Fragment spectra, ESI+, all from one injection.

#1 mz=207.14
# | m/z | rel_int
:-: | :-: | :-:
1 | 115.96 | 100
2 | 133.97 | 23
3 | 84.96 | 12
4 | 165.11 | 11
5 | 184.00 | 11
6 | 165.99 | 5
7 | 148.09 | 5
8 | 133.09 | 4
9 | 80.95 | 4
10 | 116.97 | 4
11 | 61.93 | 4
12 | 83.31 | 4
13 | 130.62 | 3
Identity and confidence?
Composition C11H20NaO2+; not identified further. This ion alone may not settle the call. Eluted at 8.4 min.

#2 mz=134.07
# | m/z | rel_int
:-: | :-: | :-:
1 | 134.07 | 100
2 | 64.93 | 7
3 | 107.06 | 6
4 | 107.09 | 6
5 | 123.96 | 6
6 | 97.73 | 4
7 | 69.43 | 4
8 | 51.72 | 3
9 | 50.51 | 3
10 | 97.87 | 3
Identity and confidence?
Best ion formula, uncertain: C7H8N3+. A better scan would help confirm this. Eluted at 8.5 min.

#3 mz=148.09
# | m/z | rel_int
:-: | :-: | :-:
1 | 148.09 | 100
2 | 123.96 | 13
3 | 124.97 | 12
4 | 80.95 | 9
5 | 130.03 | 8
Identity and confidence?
Best ion formula, uncertain: C8H10N3+. A better scan would help confirm this. Eluted at 8.5 min.

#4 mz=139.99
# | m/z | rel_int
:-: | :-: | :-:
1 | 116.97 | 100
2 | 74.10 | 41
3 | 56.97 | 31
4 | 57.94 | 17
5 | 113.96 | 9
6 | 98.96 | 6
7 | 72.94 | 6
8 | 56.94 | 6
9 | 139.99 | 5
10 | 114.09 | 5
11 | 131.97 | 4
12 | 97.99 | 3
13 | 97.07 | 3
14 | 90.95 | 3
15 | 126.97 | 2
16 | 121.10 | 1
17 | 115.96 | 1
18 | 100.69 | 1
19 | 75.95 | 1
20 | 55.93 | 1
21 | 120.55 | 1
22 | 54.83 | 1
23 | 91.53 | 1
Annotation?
Reads as inorganic or metal-containing ion. A better scan would help confirm this. Confidence 0.76. Eluted at 7.8 min.

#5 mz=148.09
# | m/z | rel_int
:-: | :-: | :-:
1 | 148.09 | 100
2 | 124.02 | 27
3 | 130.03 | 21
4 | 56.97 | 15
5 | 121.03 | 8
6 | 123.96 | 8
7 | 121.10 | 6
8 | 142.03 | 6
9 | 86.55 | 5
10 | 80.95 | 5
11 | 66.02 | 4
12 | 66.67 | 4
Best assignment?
Composition C8H10N3+; not identified further. May be an in-source fragment. Eluted at 7.5 min.

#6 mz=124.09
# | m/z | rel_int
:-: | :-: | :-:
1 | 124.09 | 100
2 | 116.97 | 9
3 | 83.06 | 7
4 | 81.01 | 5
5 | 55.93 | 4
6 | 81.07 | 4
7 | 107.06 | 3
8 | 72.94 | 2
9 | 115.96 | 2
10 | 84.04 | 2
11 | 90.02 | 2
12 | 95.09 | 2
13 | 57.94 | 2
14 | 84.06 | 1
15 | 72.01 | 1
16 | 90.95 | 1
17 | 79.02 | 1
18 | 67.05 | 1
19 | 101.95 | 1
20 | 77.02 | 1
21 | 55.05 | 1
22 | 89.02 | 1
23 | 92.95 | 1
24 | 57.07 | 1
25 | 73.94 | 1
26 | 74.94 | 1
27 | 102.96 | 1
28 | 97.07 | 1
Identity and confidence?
Composition C6H10N3+; not identified further. A better scan would help confirm this. Eluted at 7.6 min.

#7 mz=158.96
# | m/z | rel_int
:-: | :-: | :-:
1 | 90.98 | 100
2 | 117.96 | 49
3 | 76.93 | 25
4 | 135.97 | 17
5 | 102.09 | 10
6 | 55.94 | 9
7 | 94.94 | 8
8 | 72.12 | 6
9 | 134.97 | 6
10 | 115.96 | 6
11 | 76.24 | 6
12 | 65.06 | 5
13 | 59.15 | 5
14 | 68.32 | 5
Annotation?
Reads as inorganic or metal-containing ion. A better scan would help confirm this. Confidence 0.58. Eluted at 7.6 min.

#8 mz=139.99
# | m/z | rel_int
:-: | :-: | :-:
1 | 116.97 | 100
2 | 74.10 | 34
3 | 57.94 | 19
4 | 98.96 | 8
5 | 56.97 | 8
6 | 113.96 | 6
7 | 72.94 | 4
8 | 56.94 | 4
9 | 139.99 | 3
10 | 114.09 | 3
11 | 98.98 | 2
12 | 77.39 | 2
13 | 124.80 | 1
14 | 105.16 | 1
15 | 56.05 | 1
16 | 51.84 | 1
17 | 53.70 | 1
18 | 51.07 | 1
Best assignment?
Reads as inorganic or metal-containing ion. A better scan would help confirm this. Confidence 0.77. Eluted at 8.3 min.

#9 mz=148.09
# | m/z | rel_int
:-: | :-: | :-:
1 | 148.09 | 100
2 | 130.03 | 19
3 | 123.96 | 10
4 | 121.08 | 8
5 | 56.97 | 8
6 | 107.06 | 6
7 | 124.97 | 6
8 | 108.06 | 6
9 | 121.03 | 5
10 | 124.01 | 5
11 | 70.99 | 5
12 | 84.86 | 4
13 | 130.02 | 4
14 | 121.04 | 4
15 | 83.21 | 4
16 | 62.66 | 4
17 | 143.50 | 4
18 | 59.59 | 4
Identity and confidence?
Best ion formula, uncertain: C8H10N3+. May be an in-source fragment. Eluted at 8.0 min.

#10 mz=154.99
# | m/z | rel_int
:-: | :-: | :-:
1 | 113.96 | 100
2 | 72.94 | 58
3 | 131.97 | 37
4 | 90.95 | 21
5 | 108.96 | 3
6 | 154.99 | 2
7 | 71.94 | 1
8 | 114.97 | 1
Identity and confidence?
Reads as inorganic or metal-containing ion. A better scan would help confirm this. Confidence 0.58. Eluted at 7.5 min.

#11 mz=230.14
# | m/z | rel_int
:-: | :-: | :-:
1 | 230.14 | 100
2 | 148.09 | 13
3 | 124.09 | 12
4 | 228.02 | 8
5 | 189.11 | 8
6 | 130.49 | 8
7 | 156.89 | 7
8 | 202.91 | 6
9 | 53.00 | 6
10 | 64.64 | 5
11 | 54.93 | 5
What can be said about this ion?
Composition C12H16N5+; not identified further. A better scan would help confirm this. Eluted at 7.4 min.

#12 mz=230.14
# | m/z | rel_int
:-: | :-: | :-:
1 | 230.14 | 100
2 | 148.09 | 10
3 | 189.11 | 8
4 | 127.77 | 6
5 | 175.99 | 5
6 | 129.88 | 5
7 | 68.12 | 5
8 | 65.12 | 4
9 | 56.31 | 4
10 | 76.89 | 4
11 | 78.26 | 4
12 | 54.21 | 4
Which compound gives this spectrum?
Composition C12H16N5+; not identified further. A better scan would help confirm this. Eluted at 8.4 min.

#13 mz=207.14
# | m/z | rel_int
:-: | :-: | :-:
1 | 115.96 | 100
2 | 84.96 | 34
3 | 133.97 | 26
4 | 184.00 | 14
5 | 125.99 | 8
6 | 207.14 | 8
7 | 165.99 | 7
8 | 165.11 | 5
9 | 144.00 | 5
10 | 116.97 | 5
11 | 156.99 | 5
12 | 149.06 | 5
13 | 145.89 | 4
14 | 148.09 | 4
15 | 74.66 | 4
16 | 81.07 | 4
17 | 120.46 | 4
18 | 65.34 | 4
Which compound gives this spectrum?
Composition C11H20NaO2+; not identified further. This ion alone may not settle the call. Eluted at 7.9 min.

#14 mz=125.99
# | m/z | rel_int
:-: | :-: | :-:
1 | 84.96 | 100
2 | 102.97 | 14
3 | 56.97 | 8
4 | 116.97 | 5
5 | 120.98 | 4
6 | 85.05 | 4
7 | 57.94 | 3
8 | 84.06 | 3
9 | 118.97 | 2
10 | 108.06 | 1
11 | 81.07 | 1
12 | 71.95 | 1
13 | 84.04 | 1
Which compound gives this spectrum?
Reads as inorganic or metal-containing ion. A better scan would help confirm this. Confidence 0.72. Eluted at 7.7 min.

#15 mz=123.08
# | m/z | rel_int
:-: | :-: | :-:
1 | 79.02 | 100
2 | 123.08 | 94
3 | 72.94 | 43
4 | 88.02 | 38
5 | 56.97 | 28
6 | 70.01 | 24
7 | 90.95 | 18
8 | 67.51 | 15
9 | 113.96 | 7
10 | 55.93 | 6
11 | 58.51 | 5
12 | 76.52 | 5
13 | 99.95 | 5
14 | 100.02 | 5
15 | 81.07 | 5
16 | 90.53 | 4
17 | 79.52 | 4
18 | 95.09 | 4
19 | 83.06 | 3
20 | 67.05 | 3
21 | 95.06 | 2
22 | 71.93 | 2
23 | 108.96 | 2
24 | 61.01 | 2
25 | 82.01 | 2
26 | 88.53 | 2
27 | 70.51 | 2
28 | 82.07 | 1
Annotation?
Best ion formula, uncertain: C8H11O+. A better scan would help confirm this. Eluted at 7.6 min.

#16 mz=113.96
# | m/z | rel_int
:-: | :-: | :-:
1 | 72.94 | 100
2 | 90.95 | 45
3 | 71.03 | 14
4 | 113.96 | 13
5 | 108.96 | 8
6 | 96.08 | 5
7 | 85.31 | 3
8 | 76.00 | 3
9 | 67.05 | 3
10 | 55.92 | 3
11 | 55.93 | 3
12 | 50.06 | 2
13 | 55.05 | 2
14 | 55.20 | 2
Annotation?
Reads as iron adduct ion (FeC2H4NO+). A better scan would help confirm this. Confidence 0.89. Eluted at 8.2 min.

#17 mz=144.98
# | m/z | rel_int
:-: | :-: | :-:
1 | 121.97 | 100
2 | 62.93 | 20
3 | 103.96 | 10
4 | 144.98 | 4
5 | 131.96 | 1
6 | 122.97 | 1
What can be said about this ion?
Reads as inorganic or metal-containing ion. A better scan would help confirm this. Confidence 0.66. Eluted at 8.5 min.

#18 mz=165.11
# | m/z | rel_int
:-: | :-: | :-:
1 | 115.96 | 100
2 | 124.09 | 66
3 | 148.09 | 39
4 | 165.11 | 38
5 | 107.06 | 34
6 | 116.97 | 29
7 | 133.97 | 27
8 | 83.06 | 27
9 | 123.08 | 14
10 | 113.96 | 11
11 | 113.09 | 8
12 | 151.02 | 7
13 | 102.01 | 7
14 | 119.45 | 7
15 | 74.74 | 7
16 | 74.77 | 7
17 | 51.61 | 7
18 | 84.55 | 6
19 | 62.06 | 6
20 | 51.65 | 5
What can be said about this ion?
Best ion formula, uncertain: C8H13N4+. A better scan would help confirm this. Eluted at 8.2 min.

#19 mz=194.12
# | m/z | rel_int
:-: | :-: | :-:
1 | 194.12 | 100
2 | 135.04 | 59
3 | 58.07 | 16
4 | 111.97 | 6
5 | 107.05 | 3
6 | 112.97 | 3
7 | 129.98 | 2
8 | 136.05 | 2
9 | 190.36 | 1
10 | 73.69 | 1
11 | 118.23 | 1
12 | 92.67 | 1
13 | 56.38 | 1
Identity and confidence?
Tentatively (4-carboxyphenyl)methyl-trimethylazanium, C[N+](C)(C)Cc1ccc(C(=O)O)cc1 (C11H16NO2, [M]+). A better scan would help confirm this. Confidence 0.51. Eluted at 7.6 min.
Chance of each structure for C11H16NO2 [M]+: 51% (4-carboxyphenyl)methyl-trimethylazanium, C[N+](C)(C)Cc1ccc(C(=O)O)cc1; 6% (3-carboxyphenyl)methyl-trimethylazanium, C[N+](C)(C)Cc1cccc(C(=O)O)c1; 43% not listed

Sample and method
Mass spectrometer: Q Exactive
Study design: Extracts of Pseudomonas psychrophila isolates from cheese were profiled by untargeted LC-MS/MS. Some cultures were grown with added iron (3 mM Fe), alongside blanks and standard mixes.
Method: C18 RP, positive, Q Exactive
Run type: blank
Title: Pseudomonas psychrophila strain JB418 W and M
